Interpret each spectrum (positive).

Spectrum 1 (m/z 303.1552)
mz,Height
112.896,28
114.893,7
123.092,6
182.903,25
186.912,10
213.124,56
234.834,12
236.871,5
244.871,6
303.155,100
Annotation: Ion formula probably C13H23N2O6+. This scan alone may not settle the call. tR 16 s.

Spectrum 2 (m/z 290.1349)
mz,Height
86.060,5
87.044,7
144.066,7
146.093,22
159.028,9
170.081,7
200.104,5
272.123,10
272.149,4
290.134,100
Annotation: Ion formula probably C11H20N3O6+. The call may need more than this one scan. tR 20 s.
Assigned peaks: 290.134 precursor; 200.104 C8H14N3O3+; 170.081 C8H12NO3+; 146.093 C5H12N3O2+; 144.066 C6H10NO3+; 87.044 C4H7O2+; 86.060 C4H8NO+
Chance of each structure for C11H19N3O6 [M+H]+: Gly-Asp-Val, CC(C)C(NC(=O)C(CC(=O)O)NC(=O)CN)C(=O)O (30%); none of these (70%)

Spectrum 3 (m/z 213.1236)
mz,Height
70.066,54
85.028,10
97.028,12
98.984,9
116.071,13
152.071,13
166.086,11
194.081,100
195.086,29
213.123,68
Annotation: Composition C10H17N2O3+; not identified further. tR 22 s.

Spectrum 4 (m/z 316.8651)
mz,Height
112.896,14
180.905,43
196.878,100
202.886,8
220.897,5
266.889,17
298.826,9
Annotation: Reads as inorganic or metal-containing ion. tR 15 s.

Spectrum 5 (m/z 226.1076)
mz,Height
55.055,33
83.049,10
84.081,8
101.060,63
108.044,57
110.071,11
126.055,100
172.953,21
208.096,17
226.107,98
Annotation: Likely formula C11H15NO4 ([M+H]+, ion C11H16NO4+). tR 23 s.
Assigned peaks: 226.107 precursor; 208.096 C11H14NO3+; 126.055 C6H8NO2+; 108.044 C6H6NO+; 101.060 C5H9O2+; 84.081 C5H10N+; 83.049 C5H7O+; 55.055 C4H7+

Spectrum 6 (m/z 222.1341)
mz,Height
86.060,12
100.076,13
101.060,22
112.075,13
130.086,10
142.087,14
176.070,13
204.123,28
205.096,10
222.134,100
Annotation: Ion formula probably C9H20NO5+. tR 21 s.
Assigned peaks: 222.134 precursor; 204.123 C9H18NO4+; 142.087 C7H12NO2+; 130.086 C6H12NO2+; 112.075 C6H10NO+; 101.060 C5H9O2+; 100.076 C5H10NO+; 86.060 C4H8NO+

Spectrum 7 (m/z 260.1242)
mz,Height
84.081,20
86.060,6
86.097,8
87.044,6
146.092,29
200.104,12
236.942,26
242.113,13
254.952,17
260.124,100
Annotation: Likely formula C10H17N3O5 ([M+H]+, ion C10H18N3O5+). This scan alone may not settle the call. tR 20 s.
Assigned peaks: 260.124 precursor; 242.113 C10H16N3O4+; 200.104 C8H14N3O3+; 146.092 C5H12N3O2+; 87.044 C4H7O2+; 86.097 C5H12N+; 86.060 C4H8NO+; 84.081 C5H10N+

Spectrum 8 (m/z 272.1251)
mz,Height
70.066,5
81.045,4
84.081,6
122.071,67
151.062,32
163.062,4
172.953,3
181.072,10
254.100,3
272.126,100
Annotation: Low-mass fragments fit 151.062 C6H7N4O+, 122.071 C6H8N3+, 84.081 C5H10N+, 81.045 C4H5N2+, 70.066 C4H8N+. tR 22 s.

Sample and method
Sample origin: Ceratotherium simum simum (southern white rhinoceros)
Mass spectrometer: Q Exactive
Method: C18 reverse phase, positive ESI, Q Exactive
Setting: zoo
Sex: female
Health: healthy
Extract: methanol-water (1:1)
Material: feces
Latitude and longitude as deposited: 32.88 N, 117.23 W
Data set: SD Zoo - Rhino fecal samples 2019
Tags: Rhino, fecal
